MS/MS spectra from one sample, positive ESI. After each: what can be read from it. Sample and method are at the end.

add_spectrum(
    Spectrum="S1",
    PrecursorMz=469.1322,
    data=[(469.1300,1.00,"C19H26NaO12+ precursor"),(183.0648,0.47,"C9H11O4+"),(343.0810,0.45,"C18H15O7+ loss of CH11NaO5"),(451.1018,0.15),(155.0699,0.12,"C8H11O3+"),(181.0499,0.09,"C9H9O4+"),(153.0180,0.09,"C7H5O4+"),(123.0439,0.08,"C7H7O2+"),(317.0833,0.08),(225.0745,0.08),(331.0800,0.06,"C15H16NaO7+ loss of C4H10O5"),(289.0705,0.06),(167.0707,0.05,"C9H11O3+"),(226.0829,0.05)]
)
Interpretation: Tentatively Gaultherin, COC(=O)c1ccccc1OC1OC(COC2OCC(O)C(O)C2O)C(O)C(O)C1O or a related isomer (C19H26O12, [M+Na]+). This scan alone may not settle the call. It comes off at 246 s.

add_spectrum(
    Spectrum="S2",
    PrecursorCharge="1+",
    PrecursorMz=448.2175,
    data=[(85.0288,1.00,"C4H5O2+"),(129.0545,0.78,"C6H9O3+"),(71.0497,0.46,"C4H7O+"),(147.0649,0.33,"C6H11O4+"),(145.0493,0.12,"C6H9O4+"),(164.0914,0.11,"C6H14NO4+"),(127.0389,0.07,"C6H7O3+"),(111.0442,0.06,"C6H7O2+"),(75.0446,0.05,"C3H7O2+"),(83.0496,0.05,"C5H7O+"),(57.0342,0.04,"C3H5O+"),(163.0599,0.04),(97.0286,0.04),(255.0858,0.03)]
)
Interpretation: Tentatively CC1OC(OC2C(O)C(CO)OC(OCCc3ccccc3)C2O)C(O)C(O)C1O or a related isomer (C20H30O10, [M+NH4]+). Likely class: Organooxygen compounds. It comes off at 255 s.
Possible structures for C20H30O10 [M+NH4]+ (probability): 2-Phenylethyl D-rutinoside, CC1OC(OCC2OC(OCCc3ccccc3)C(O)C(O)C2O)C(O)C(O)C1O: 30%; CC1OC(OC2C(O)C(CO)OC(OCCc3ccccc3)C2O)C(O)C(O)C1O: 5%; CC1OC(OC2C(OCCc3ccccc3)OC(CO)C(O)C2O)C(O)C(O)C1O: 4%; none of these: 61%

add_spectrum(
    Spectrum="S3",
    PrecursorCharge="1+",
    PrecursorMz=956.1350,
    data=[(153.0178,1.00,"C7H5O4+"),(277.0334,0.27,"C13H9O7+"),(303.0125,0.21),(745.6789,0.12),(233.0433,0.08),(914.4525,0.07),(481.8692,0.06),(677.6251,0.06),(405.4510,0.06),(103.0031,0.05,"C3H3O4+"),(356.3215,0.05)]
)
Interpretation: Tentatively Tellimagrandin II, O=C(OC1OC2COC(=O)c3cc(O)c(O)c(O)c3-c3c(cc(O)c(O)c3O)C(=O)OC2C(OC(=O)c2cc(O)c(O)c(O)c2)C1OC(=O)c1cc(O)c(O)c(O)c1)c1cc(O)c(O)c(O)c1 or a related isomer (C41H30O26, [M+NH4]+). Likely class: Tannins. It comes off at 259 s.
Possible structures for C41H30O26 [M+NH4]+ (probability): Tellimagrandin II, O=C(OC1OC2COC(=O)c3cc(O)c(O)c(O)c3-c3c(cc(O)c(O)c3O)C(=O)OC2C(OC(=O)c2cc(O)c(O)c(O)c2)C1OC(=O)c1cc(O)c(O)c(O)c1)c1cc(O)c(O)c(O)c1: 33%; Nupharin A, O=C(OCC1OC(OC(=O)c2cc(O)c(O)c(O)c2)C(OC(=O)c2cc(O)c(O)c(O)c2)C2OC(=O)c3cc(O)c(O)c(O)c3-c3c(cc(O)c(O)c3O)C(=O)OC12)c1cc(O)c(O)c(O)c1: 17%; Punicafolin, O=C(OC1OC2COC(=O)c3cc(O)c(O)c(O)c3-c3c(cc(O)c(O)c3O)C(=O)OC(C2OC(=O)c2cc(O)c(O)c(O)c2)C1OC(=O)c1cc(O)c(O)c(O)c1)c1cc(O)c(O)c(O)c1: 5%; O=C1C(O)=CC2C(=O)OC3C(OC(=O)c4cc(O)c(O)c(O)c4)OC(COC(=O)c4cc(O)c(O)c(O)c4)C(OC(=O)c4cc(O)c(O)c(O)c4C2=C1O)C3OC(=O)c1cc(O)c(O)c(O)c1: 4%; none of these: 41%

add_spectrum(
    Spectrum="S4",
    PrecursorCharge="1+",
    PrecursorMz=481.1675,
    data=[(481.1657,1.00,"C21H30NaO11+ precursor"),(153.0178,0.58,"C7H5O4+"),(353.0455,0.34),(319.0453,0.16),(319.0806,0.11),(85.0287,0.08,"C4H5O2+"),(171.0300,0.08),(275.0909,0.08,"C15H15O5+"),(255.0494,0.07,"C11H11O7+"),(53.9915,0.06)]
)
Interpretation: C21H30NaO11+; most likely C21H30O11 as [M+Na]+. No structure assigned. Likely class: Organooxygen compounds. This ion alone may not settle the call. It comes off at 259 s.

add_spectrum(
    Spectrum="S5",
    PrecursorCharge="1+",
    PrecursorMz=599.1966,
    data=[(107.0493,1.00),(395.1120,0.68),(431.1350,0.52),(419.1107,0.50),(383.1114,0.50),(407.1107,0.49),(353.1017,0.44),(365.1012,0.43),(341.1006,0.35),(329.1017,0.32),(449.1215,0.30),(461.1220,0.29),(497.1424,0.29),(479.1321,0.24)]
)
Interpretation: Likely Phloretin + C-Hex, C-Hex, O=C(CCc1ccc(O)cc1)c1c(O)c(C2OC(CO)C(O)C(O)C2O)c(O)c(C2OC(CO)C(O)C(O)C2O)c1O (C27H34O15, [M+H]+). It comes off at 262 s.

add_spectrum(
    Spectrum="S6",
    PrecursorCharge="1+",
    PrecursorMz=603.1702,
    data=[(321.0600,1.00,"C15H13O8+"),(303.0493,0.69,"C15H11O7+"),(465.1006,0.20),(447.0925,0.14,"C21H19O11+ loss of C8H12O3"),(121.0646,0.13,"C8H9O+"),(275.0549,0.08,"C14H11O6+"),(97.0288,0.04),(273.0359,0.03)]
)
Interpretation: C29H31O14+; most likely C29H30O14 as [M+H]+. No structure assigned. It comes off at 263 s.

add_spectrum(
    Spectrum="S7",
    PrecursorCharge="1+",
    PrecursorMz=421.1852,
    data=[(175.0751,1.00,"C11H11O2+"),(181.0855,0.85,"C10H13O3+"),(167.0700,0.71,"C9H11O3+"),(347.1477,0.58),(346.1405,0.50,"C19H22O6+•"),(301.1063,0.40,"C17H17O5+ loss of C5H12O3"),(329.1394,0.26,"C19H21O5+ loss of C3H8O3"),(149.0597,0.24,"C9H9O2+"),(271.0953,0.20),(147.0439,0.18,"C9H7O2+"),(332.1252,0.17,"C18H20O6+•"),(269.0802,0.15),(345.1328,0.15,"C19H21O6+ loss of C3H8O2"),(297.1123,0.14)]
)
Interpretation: C22H29O8+; most likely C22H28O8 as [M+H]+. No structure assigned. It comes off at 264 s.

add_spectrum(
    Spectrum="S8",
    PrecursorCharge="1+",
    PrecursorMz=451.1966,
    data=[(347.1483,1.00,"C19H23O6+ loss of C4H8O3"),(191.0813,0.70),(175.0748,0.65,"C11H11O2+"),(167.0700,0.55,"C9H11O3+"),(307.1283,0.51),(181.0856,0.49,"C10H13O3+"),(329.1378,0.38,"C19H21O5+ loss of C4H10O4"),(155.0701,0.26,"C8H11O3+"),(81.0339,0.24,"C5H5O+"),(325.1385,0.24),(301.1069,0.23,"C17H17O5+ loss of C6H14O4"),(331.1277,0.21),(289.1184,0.21),(193.0861,0.20)]
)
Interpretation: C23H31O9+; most likely C23H30O9 as [M+H]+. No structure assigned. This scan alone may not settle the call. It comes off at 266 s.

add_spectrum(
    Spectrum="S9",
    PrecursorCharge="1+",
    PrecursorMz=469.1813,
    data=[(307.1281,1.00,"C15H19N2O5+ loss of C6H10O5"),(325.1387,0.82,"C15H21N2O6+ loss of C6H8O4"),(191.0811,0.64,"C10H11N2O2+"),(415.1492,0.23,"C21H23N2O7+ loss of 3 H2O"),(433.1598,0.23,"C21H25N2O8+ loss of 2 H2O"),(289.1175,0.20,"C15H17N2O4+ loss of C6H12O6"),(331.1280,0.19,"C17H19N2O5+ loss of C4H10O5"),(451.1703,0.18,"C21H27N2O9+ loss of H2O"),(397.1388,0.16,"C21H21N2O6+ loss of H8O4"),(81.0340,0.15,"C5H5O+"),(349.1386,0.13,"C17H21N2O6+ loss of C4H8O4"),(109.0285,0.07,"C6H5O2+"),(389.1689,0.07),(83.0495,0.07,"C5H7O+")]
)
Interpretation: Tentative composition C21H29N2O10+. It comes off at 266 s.

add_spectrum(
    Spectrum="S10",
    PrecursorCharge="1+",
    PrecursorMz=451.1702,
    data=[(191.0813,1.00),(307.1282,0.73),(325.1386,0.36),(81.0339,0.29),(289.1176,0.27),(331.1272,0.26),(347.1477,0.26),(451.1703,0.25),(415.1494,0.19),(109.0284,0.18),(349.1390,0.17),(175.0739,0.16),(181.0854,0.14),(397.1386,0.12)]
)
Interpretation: Mass differences fit 2 H2O to 415.1494, 3 H2O to 397.1386, C6H10O5 to 289.1176. Small ions: 109.0284 C6H5O2+, 81.0339 C5H5O+. It comes off at 266 s.

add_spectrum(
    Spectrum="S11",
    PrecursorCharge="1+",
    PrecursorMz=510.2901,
    data=[(153.1272,1.00,"C10H17O+"),(151.1118,0.19,"C10H15O+"),(145.0497,0.11,"C6H9O4+"),(85.0288,0.10,"C4H5O2+"),(510.2864,0.07,"C23H44NO11+ precursor"),(135.1166,0.07,"C10H15+"),(97.0287,0.06,"C5H5O2+"),(71.0497,0.06,"C4H7O+"),(127.0394,0.05,"C6H7O3+"),(133.0488,0.05,"C5H9O4+"),(169.1220,0.04,"C10H17O2+"),(111.9997,0.04),(482.5638,0.04),(135.9852,0.04)]
)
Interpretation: Tentative composition C23H44NO11+. It comes off at 268 s.

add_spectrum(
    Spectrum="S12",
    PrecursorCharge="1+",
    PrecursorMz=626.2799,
    data=[(135.0802,1.00,"C9H11O+"),(85.0288,0.25,"C4H5O2+"),(145.0493,0.16,"C6H9O4+"),(285.1480,0.10,"C18H21O3+"),(127.0389,0.10,"C6H7O3+"),(107.0493,0.08,"C7H7O+"),(191.1063,0.08,"C12H15O2+"),(97.0286,0.06,"C5H5O2+"),(180.0865,0.04),(351.1589,0.03)]
)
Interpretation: Tentative composition C30H44NO13+. It comes off at 268 s.

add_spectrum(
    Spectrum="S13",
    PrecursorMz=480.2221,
    data=[(271.1323,1.00,"C17H19O3+"),(253.1216,0.30,"C17H17O2+"),(225.0907,0.21,"C15H13O2+"),(227.1065,0.10,"C15H15O2+"),(107.0493,0.05,"C7H7O+"),(283.1310,0.04),(159.0802,0.04),(85.0289,0.04),(121.0649,0.03)]
)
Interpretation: C24H34NO9+; most likely C24H30O9 as [M+NH4]+. No structure assigned. It comes off at 269 s.
Possible structures for C24H30O9 [M+NH4]+ (probability): OCCCc1ccc2c(c1)C(CO)C(c1ccc(OC3OC(CO)C(O)C(O)C3O)cc1)O2: 9%; OCCCc1ccc2c(c1)C(COC1OC(CO)C(O)C(O)C1O)C(c1ccc(O)cc1)O2 (in silico): 5%; none of these: 86%

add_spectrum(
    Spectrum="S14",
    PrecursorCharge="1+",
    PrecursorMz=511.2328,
    data=[(135.0803,1.00,"C9H11O+"),(167.0697,0.28,"C9H11O3+"),(91.0546,0.21,"C7H7+"),(329.1363,0.20),(175.0747,0.17,"C11H11O2+"),(107.0856,0.14,"C8H11+"),(153.0911,0.12,"C9H13O2+"),(330.1453,0.11,"C19H22O5+•"),(79.0548,0.09,"C6H7+"),(511.2277,0.09,"C29H35O8+ precursor"),(151.0754,0.09,"C9H11O2+"),(181.0856,0.08,"C10H13O3+"),(93.0700,0.07,"C7H9+"),(117.0700,0.07,"C9H9+")]
)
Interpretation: Tentative composition C29H35O8+. It comes off at 275 s.

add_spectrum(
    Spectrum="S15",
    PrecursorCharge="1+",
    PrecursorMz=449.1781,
    data=[(287.1247,1.00,"C15H20NaO4+ loss of C6H10O5"),(449.1773,0.96,"C21H30NaO9+ precursor"),(287.0551,0.45),(153.0180,0.08,"C7H5O4+"),(85.0286,0.03)]
)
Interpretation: Tentative composition C21H30NaO9+. It comes off at 276 s.

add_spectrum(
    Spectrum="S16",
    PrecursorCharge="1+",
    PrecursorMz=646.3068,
    data=[(121.1012,1.00,"C9H13+"),(167.1065,0.70,"C10H15O2+"),(311.1479,0.52,"C16H23O6+"),(149.0960,0.41,"C10H13O+"),(287.1638,0.37,"C18H23O3+"),(93.0702,0.32,"C7H9+"),(269.1530,0.22,"C18H21O2+"),(107.0858,0.19,"C8H11+"),(119.0857,0.18,"C9H11+"),(431.2041,0.17),(293.1377,0.12,"C16H21O5+"),(121.0648,0.12,"C8H9O+"),(191.1064,0.11,"C12H15O2+"),(85.0288,0.09,"C4H5O2+")]
)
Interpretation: Tentative composition C30H48NO14+. It comes off at 281 s.

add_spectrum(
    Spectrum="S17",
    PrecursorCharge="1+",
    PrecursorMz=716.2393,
    data=[(153.0180,1.00,"C7H5O4+"),(281.0657,0.35,"C13H13O7+"),(451.0874,0.21,"C20H19O12+"),(263.0545,0.20,"C13H11O6+"),(197.0082,0.19,"C8H5O6+"),(83.0496,0.18,"C5H7O+"),(223.0233,0.16,"C10H7O6+"),(221.0453,0.14,"C11H9O5+"),(111.0440,0.14,"C6H7O2+"),(568.6834,0.05),(106.8679,0.04),(526.5674,0.04),(99.8913,0.04)]
)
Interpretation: Tentative composition C31H42NO18+. It comes off at 283 s.

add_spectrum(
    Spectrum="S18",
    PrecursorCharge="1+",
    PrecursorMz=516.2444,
    data=[(199.0961,1.00,"C10H15O4+"),(163.0751,0.37,"C10H11O2+"),(181.0856,0.23,"C10H13O3+"),(109.1013,0.12,"C8H13+"),(137.0959,0.12,"C9H13O+"),(153.0908,0.06,"C9H13O2+"),(361.1487,0.05,"C16H25O9+ loss of C8H13NO2"),(135.0804,0.04,"C9H11O+")]
)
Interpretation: Tentative composition C24H38NO11+. This scan alone may not settle the call. It comes off at 285 s.

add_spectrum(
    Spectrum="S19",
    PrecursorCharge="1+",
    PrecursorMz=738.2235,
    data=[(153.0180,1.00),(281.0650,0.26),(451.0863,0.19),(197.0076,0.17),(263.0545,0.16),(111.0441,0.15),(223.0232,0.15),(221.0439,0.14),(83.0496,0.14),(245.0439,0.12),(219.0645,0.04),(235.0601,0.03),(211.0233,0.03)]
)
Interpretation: Tentative formulas, best first: C33H40NO18+, score 0.88. The first would be C33H36O18 as [M+NH4]+. If C33H40NO18+: peaks explained: 451.0863 C20H19O12+, 281.0650 C13H13O7+, 263.0545 C13H11O6+, 245.0439 C13H9O5+, 223.0232 C10H7O6+, 221.0439 C11H9O5+, 197.0076 C8H5O6+, 153.0180 C7H5O4+, 111.0441 C6H7O2+, 83.0496 C5H7O+. It comes off at 289 s.

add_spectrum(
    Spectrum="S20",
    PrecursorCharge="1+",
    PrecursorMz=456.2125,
    data=[(456.2121,1.00,"C24H30N3O6+ precursor"),(315.1333,0.41,"C17H19N2O4+ loss of C7H11NO2"),(287.1384,0.13,"C16H19N2O3+ loss of C8H11NO3"),(301.1168,0.06),(140.0696,0.05,"C7H10NO2+"),(317.1511,0.03),(337.7047,0.03),(370.7554,0.03),(61.9270,0.02)]
)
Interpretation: C24H30N3O6+; most likely C24H29N3O6 as [M+H]+. No structure assigned. It comes off at 294 s.

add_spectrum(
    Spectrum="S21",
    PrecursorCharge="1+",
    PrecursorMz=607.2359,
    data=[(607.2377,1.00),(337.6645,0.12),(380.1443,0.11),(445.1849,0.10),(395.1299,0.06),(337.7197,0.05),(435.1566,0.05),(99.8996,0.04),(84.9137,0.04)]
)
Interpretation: Tentative composition C28H40NaO13+. It comes off at 297 s.

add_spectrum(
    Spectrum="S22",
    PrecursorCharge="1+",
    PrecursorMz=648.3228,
    data=[(123.1168,1.00,"C9H15+"),(169.1220,0.83,"C10H17O2+"),(151.1115,0.32,"C10H15O+"),(109.1013,0.06,"C8H13+"),(331.1734,0.05),(69.0705,0.04,"C5H9+")]
)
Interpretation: Tentative composition C30H50NO14+. It comes off at 298 s.

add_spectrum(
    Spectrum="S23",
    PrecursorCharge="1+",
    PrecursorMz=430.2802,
    data=[(288.1797,1.00,"C14H26NO5+ loss of C8H14O2"),(430.2801,0.30,"C22H40NO7+ precursor"),(252.1584,0.29),(412.2686,0.16,"C22H38NO6+ loss of H2O"),(214.1432,0.11,"C11H20NO3+"),(337.6587,0.08),(98.0603,0.05,"C5H8NO+"),(291.1946,0.04),(126.0552,0.04),(397.0974,0.03),(344.8474,0.03),(118.0474,0.03),(86.0604,0.03)]
)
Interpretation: Tentative composition C22H40NO7+. It comes off at 298 s.

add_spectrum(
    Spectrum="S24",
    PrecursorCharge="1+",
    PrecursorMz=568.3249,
    data=[(184.0730,1.00,"C5H15NO4P+"),(104.1072,0.90,"C5H14NO+"),(568.3240,0.18,"C26H51NO10P+ precursor"),(550.3101,0.11),(452.2410,0.10,"C20H39NO8P+ loss of C6H12O2"),(371.1473,0.09,"C14H28O9P+ loss of C12H23NO"),(532.3024,0.08,"C26H47NO8P+ loss of 2 H2O"),(337.6797,0.07),(125.8938,0.06),(227.1595,0.05),(86.1151,0.05),(52.9505,0.05),(54.9555,0.04),(60.0812,0.04)]
)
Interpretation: A weak lead: PC 18:1;O2, C26H50NO10P, [M+H]+. It comes off at 299 s.

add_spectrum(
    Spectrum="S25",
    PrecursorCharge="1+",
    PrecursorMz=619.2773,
    data=[(153.0180,1.00,"C7H5O4+"),(241.1769,0.64),(339.1319,0.32,"C16H21NO7+•"),(539.3095,0.20),(223.1664,0.09),(321.1315,0.08),(127.0389,0.05,"C6H7O3+"),(594.0273,0.03),(279.0504,0.03),(189.8833,0.03)]
)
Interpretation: Tentative composition C33H39N4O8+. This scan alone may not settle the call. It comes off at 300 s.

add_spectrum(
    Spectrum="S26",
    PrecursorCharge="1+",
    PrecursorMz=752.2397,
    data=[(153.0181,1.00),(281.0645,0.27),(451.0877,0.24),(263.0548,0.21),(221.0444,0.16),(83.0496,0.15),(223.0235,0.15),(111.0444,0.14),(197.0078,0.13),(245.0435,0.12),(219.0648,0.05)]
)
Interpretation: Small ions: 111.0444 C6H7O2+, 83.0496 C5H7O+. It comes off at 300 s.

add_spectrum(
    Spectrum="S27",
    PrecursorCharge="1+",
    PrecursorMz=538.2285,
    data=[(341.1377,1.00,"C20H21O5+ loss of C6H15NO6"),(137.0595,0.97,"C8H9O2+"),(359.1479,0.44,"C20H23O6+ loss of C6H13NO5"),(323.1271,0.31),(291.1007,0.15,"C19H15O3+"),(163.0751,0.13,"C10H11O2+"),(85.0288,0.11,"C4H5O2+"),(305.1169,0.09),(223.0958,0.06,"C12H15O4+"),(131.0491,0.05,"C9H7O+"),(145.0491,0.04),(309.1125,0.03),(151.0387,0.03),(263.1049,0.03)]
)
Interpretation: Tentatively Matairesinoside, COc1cc(CC2COC(=O)C2Cc2ccc(OC3OC(CO)C(O)C(O)C3O)c(OC)c2)ccc1O or a related isomer (C26H32O11, [M+NH4]+). Likely class: Lignan glycosides. It comes off at 301 s.
Possible structures for C26H32O11 [M+NH4]+ (probability): Matairesinoside, COc1cc(CC2COC(=O)C2Cc2ccc(OC3OC(CO)C(O)C(O)C3O)c(OC)c2)ccc1O: 53%; Styraxlignolide d, COc1cc(CC2C(=O)OCC2Cc2ccc(OC3OC(CO)C(O)C(O)C3O)c(OC)c2)ccc1O: 8%; none of these: 39%

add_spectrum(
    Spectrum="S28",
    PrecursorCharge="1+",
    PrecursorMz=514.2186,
    data=[(482.1914,1.00,"C25H28N3O7+ loss of CH4O"),(514.2173,0.82,"C26H32N3O8+ precursor"),(454.1962,0.81,"C24H28N3O6+ loss of C2H4O2"),(373.1381,0.32),(313.1172,0.28),(341.1123,0.23,"C18H17N2O5+ loss of C8H15NO3"),(140.0703,0.15,"C7H10NO2+"),(496.2062,0.15),(464.1790,0.08),(315.1332,0.07,"C17H19N2O4+ loss of C9H13NO4"),(436.1857,0.06,"C24H26N3O5+ loss of C2H6O3"),(438.2029,0.05,"C24H28N3O5+ loss of C2H4O3"),(440.1790,0.05),(331.1277,0.04)]
)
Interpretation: Tentative composition C26H32N3O8+. This scan alone may not settle the call. It comes off at 302 s.

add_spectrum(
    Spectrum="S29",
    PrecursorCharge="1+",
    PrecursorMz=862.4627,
    data=[(145.0493,1.00,"C6H9O4+"),(133.0494,0.73,"C5H9O4+"),(85.0288,0.68,"C4H5O2+"),(111.1170,0.61,"C8H15+"),(259.0810,0.60,"C11H15O7+"),(127.0389,0.58,"C6H7O3+"),(163.0598,0.57,"C6H11O5+"),(97.0287,0.54,"C5H5O2+"),(69.0705,0.53,"C5H9+"),(295.1020,0.47,"C11H19O9+"),(115.0390,0.43,"C5H7O3+"),(73.0289,0.41,"C3H5O2+"),(241.0700,0.30,"C11H13O6+"),(440.2480,0.21,"C19H38NO10+")]
)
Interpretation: Tentative composition C38H72NO20+. It comes off at 303 s.

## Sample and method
Organism or sample type: Loropetalum chinense
Acquired on: Orbitrap Fusion
Material: stem
Setting: botanical garden, adult live plants
Title: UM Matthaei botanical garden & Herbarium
Tags: Plant peptides
Accession: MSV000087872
